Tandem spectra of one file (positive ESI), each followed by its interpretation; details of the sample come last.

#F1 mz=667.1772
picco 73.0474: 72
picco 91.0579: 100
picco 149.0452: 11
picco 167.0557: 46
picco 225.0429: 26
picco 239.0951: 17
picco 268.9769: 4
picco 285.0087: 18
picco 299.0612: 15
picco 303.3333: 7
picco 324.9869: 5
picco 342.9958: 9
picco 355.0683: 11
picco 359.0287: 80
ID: Likely siloxane background ion. Estimated probability 0.95. tR 14.5 min.

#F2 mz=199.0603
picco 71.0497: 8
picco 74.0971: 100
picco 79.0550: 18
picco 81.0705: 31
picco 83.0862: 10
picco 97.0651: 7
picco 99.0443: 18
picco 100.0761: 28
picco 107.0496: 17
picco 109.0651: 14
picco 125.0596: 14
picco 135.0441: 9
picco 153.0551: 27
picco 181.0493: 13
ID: The ion is C9H11O5+. Estimated probability 0.99. tR 14.4 min.
Peak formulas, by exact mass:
181.0493 = C9H9O4+ loss of H2O
153.0551 = C8H9O3+ loss of CH2O2
135.0441 = C8H7O2+ loss of CH2O2 + H2O
125.0596 = C7H9O2+ loss of C2H2O3
109.0651 = C7H9O+ loss of C2H2O4
107.0496 = C7H7O+ loss of C2H4O4
99.0443 = C5H7O2+
97.0651 = C6H9O+
83.0862 = C6H11+
81.0705 = C6H9+
79.0550 = C6H7+
71.0497 = C4H7O+

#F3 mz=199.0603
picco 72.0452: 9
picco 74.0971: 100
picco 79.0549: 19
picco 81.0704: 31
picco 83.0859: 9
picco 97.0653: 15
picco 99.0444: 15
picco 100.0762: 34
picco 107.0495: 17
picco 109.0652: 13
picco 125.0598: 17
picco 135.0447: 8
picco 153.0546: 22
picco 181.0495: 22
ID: The ion is C9H11O5+. Estimated probability 0.99. tR 14.5 min.
Peak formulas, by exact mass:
181.0495 = C9H9O4+ loss of H2O
153.0546 = C8H9O3+ loss of CH2O2
135.0447 = C8H7O2+ loss of CH2O2 + H2O
125.0598 = C7H9O2+ loss of C2H2O3
109.0652 = C7H9O+ loss of C2H2O4
107.0495 = C7H7O+ loss of C2H4O4
99.0444 = C5H7O2+
97.0653 = C6H9O+
83.0859 = C6H11+
81.0704 = C6H9+
79.0549 = C6H7+

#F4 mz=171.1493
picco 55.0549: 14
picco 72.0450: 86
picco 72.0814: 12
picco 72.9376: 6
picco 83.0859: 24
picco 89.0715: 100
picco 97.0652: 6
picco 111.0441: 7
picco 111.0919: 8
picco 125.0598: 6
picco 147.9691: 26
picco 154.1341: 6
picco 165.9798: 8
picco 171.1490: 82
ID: C9H19N2O+; most likely C9H18N2O as [M+H]+. No structure assigned. Estimated probability 0.87. tR 14.3 min.
Ranked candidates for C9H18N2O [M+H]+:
3-Cyclohexyl-1,1-dimethylurea, CN(C)C(=O)NC1CCCCC1 0.19
none of these 0.81
Peak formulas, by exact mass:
171.1490 = C9H19N2O+ (precursor)
111.0919 = C6H11N2+ loss of C3H8O
97.0652 = C6H9O+ loss of C3H10N2
89.0715 = C3H9N2O+ loss of C6H10
83.0859 = C6H11+ loss of C3H8N2O
72.0814 = C4H10N+ loss of C5H9NO
72.0450 = C3H6NO+ loss of C6H13N
55.0549 = C4H7+

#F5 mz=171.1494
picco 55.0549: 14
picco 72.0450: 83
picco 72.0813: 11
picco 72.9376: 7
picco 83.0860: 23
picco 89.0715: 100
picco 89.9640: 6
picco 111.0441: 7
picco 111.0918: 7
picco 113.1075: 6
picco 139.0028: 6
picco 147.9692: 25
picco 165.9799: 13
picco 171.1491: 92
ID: C9H19N2O+; most likely C9H18N2O as [M+H]+. No structure assigned. Estimated probability 0.87. tR 14.5 min.
Ranked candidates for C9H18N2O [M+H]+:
3-Cyclohexyl-1,1-dimethylurea, CN(C)C(=O)NC1CCCCC1 0.19
none of these 0.81
Peak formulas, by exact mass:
171.1491 = C9H19N2O+ (precursor)
113.1075 = C6H13N2+ loss of C3H6O
111.0918 = C6H11N2+ loss of C3H8O
89.0715 = C3H9N2O+ loss of C6H10
83.0860 = C6H11+ loss of C3H8N2O
72.0813 = C4H10N+ loss of C5H9NO
72.0450 = C3H6NO+ loss of C6H13N
55.0549 = C4H7+

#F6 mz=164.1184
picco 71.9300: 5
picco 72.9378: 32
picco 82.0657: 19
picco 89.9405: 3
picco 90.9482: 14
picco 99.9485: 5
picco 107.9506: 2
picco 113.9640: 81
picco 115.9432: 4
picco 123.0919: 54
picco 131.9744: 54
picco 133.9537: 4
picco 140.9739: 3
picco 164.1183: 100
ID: Tentative composition C9H14N3+. The call may need more than this one scan. Much of the strong signal is not assigned to this ion. tR 14.5 min.

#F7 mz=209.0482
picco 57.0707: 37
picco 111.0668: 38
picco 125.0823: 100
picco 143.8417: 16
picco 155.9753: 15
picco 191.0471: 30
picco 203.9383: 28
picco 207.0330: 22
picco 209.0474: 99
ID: Small ions: 111.0668 C4H7N4+. Formula: undetermined. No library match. tR 14.4 min.

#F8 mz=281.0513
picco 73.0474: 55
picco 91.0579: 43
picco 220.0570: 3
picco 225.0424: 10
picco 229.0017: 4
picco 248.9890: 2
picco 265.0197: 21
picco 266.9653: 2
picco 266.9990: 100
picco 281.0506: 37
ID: Likely siloxane background ion. Estimated probability 0.95. tR 14.6 min.

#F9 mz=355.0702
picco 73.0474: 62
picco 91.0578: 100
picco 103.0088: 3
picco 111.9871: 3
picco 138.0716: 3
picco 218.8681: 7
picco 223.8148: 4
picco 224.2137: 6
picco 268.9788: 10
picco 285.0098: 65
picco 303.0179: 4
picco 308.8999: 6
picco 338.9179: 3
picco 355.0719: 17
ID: Likely siloxane background ion. Estimated probability 0.95. tR 14.4 min.

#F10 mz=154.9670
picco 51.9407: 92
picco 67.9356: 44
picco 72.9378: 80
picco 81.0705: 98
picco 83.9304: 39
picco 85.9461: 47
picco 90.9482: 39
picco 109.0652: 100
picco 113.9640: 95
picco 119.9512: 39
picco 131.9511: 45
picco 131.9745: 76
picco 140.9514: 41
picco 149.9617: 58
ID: Likely inorganic or metal-containing ion. Estimated probability 0.80. tR 14.6 min.

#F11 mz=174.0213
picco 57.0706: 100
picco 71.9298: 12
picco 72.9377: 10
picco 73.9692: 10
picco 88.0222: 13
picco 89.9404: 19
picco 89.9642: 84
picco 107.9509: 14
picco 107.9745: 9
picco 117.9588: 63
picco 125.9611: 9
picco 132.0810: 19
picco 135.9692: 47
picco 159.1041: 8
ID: Likely inorganic or metal-containing ion. Estimated probability 0.80. tR 14.4 min.

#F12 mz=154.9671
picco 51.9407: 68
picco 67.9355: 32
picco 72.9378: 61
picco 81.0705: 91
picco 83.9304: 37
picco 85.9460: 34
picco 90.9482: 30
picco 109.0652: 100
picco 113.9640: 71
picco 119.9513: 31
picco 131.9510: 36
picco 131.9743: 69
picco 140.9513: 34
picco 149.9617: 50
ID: Likely inorganic or metal-containing ion. Estimated probability 0.80. tR 14.5 min.

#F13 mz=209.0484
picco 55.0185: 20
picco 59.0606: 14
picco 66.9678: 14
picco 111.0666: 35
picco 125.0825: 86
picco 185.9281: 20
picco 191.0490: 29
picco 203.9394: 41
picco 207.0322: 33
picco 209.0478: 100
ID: Small ions: 111.0666 C4H7N4+, 55.0185 C3H3O+. Formula: undetermined. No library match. tR 14.5 min.

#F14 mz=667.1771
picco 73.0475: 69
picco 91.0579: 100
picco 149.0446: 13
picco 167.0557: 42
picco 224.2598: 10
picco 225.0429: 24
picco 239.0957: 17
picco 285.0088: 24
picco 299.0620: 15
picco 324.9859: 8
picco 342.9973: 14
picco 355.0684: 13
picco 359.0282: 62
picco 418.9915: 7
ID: Likely siloxane background ion. Estimated probability 0.95. tR 14.4 min.

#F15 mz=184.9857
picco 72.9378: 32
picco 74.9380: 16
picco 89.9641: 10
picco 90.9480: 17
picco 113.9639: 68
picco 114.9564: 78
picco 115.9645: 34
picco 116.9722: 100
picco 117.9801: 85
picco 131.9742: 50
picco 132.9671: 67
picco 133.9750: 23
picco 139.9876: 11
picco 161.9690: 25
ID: Likely inorganic or metal-containing ion. Estimated probability 0.80. tR 14.4 min.

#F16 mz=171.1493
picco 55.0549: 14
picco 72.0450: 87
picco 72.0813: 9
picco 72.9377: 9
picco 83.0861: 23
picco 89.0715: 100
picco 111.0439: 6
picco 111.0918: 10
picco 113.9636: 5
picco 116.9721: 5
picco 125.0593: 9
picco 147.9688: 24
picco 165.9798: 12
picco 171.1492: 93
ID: C9H19N2O+; most likely C9H18N2O as [M+H]+. No structure assigned. Estimated probability 0.86. tR 14.4 min.
Ranked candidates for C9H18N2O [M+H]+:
3-Cyclohexyl-1,1-dimethylurea, CN(C)C(=O)NC1CCCCC1 0.18
none of these 0.82
Peak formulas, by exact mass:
171.1492 = C9H19N2O+ (precursor)
111.0918 = C6H11N2+ loss of C3H8O
89.0715 = C3H9N2O+ loss of C6H10
83.0861 = C6H11+ loss of C3H8N2O
72.0813 = C4H10N+ loss of C5H9NO
72.0450 = C3H6NO+ loss of C6H13N
55.0549 = C4H7+

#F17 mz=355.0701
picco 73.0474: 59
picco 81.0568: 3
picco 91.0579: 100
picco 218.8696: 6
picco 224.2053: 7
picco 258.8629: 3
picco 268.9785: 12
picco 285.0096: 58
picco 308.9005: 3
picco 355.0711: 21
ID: Likely siloxane background ion. Estimated probability 0.95. tR 14.6 min.

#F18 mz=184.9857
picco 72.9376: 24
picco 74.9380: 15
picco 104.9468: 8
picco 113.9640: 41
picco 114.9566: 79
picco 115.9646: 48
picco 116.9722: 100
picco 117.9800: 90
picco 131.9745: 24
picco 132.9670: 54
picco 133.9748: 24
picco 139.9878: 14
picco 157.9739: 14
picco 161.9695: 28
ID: Likely inorganic or metal-containing ion. Estimated probability 0.80. tR 14.5 min.

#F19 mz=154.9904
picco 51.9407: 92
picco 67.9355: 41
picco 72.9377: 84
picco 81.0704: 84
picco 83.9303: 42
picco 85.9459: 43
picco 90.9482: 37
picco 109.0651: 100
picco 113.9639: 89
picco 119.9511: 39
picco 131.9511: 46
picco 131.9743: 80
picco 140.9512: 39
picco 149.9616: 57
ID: Likely inorganic or metal-containing ion. Estimated probability 0.80. tR 14.6 min.

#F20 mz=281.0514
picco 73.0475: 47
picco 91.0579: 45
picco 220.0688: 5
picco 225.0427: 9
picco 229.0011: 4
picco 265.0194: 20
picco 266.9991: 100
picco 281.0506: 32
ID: Likely siloxane background ion. Estimated probability 0.95. tR 14.5 min.

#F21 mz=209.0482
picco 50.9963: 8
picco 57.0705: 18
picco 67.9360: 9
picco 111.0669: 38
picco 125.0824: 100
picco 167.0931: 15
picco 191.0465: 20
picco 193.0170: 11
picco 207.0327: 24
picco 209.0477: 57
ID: Small ions: 111.0669 C4H7N4+, 57.0705 C4H9+. Formula: undetermined. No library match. tR 14.3 min.

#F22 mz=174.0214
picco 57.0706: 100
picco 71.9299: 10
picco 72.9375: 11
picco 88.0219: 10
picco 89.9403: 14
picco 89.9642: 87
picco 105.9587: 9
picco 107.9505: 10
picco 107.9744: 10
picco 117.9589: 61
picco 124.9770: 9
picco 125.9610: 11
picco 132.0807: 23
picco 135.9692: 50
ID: Likely inorganic or metal-containing ion. Estimated probability 0.80. tR 14.5 min.

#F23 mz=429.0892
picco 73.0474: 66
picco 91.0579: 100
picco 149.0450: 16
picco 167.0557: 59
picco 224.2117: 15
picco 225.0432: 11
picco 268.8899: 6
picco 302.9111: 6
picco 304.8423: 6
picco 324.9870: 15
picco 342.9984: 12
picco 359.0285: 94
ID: Likely siloxane background ion. Estimated probability 0.95. tR 14.4 min.

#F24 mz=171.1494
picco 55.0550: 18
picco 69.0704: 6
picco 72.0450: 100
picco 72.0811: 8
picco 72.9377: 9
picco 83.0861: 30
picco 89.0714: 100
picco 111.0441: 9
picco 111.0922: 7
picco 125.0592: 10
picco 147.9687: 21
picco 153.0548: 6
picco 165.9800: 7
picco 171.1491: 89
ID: C9H19N2O+; most likely C9H18N2O as [M+H]+. No structure assigned. Estimated probability 0.87. tR 14.6 min.
Ranked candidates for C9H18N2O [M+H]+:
3-Cyclohexyl-1,1-dimethylurea, CN(C)C(=O)NC1CCCCC1 0.19
none of these 0.81
Peak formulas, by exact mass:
171.1491 = C9H19N2O+ (precursor)
111.0922 = C6H11N2+ loss of C3H8O
89.0714 = C3H9N2O+ loss of C6H10
83.0861 = C6H11+ loss of C3H8N2O
72.0811 = C4H10N+ loss of C5H9NO
72.0450 = C3H6NO+ loss of C6H13N
69.0704 = C5H9+
55.0550 = C4H7+

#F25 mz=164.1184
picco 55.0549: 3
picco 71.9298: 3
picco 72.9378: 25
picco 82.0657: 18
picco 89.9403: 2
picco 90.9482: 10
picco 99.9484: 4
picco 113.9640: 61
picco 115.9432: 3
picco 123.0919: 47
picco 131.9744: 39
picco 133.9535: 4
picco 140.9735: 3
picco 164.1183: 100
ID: Tentative composition C9H14N3+. The call may need more than this one scan. tR 14.4 min.

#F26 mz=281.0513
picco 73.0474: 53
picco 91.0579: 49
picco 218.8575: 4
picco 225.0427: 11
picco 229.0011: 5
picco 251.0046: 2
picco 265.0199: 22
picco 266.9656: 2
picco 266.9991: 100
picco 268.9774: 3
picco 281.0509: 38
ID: Likely siloxane background ion. Estimated probability 0.95. tR 14.4 min.

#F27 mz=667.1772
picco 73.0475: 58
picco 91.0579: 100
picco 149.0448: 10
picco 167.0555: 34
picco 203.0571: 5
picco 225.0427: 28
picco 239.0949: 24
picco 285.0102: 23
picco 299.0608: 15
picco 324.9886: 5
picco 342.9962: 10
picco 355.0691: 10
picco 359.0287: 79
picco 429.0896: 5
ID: Likely siloxane background ion. Estimated probability 0.95. tR 14.6 min.

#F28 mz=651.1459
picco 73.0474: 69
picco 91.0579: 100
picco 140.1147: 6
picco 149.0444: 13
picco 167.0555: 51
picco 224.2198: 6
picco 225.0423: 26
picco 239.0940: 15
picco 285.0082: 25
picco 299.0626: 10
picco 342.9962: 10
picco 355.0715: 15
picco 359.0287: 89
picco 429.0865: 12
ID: Likely siloxane background ion. Estimated probability 0.95. tR 14.4 min.

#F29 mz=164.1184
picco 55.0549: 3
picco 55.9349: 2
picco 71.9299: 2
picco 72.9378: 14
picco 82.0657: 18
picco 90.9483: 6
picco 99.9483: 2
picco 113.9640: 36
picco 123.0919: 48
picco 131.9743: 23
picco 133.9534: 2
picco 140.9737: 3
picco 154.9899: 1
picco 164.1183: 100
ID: Tentative composition C9H14N3+. The call may need more than this one scan. tR 14.3 min.

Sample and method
Acquired on: Q Exactive
Study design: Marine dissolved organic matter was solid-phase extracted (PPL) from seawater samples collected during the EXPORTS field campaign, including CTD casts and shipboard incubation experiments.
Method: LC-MS/MS positive mode, Q Exactive
Run type: blank
Study: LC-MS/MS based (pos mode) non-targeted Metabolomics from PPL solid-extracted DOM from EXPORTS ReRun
Tags: dom, EXPORTS, Marine Metabolomics
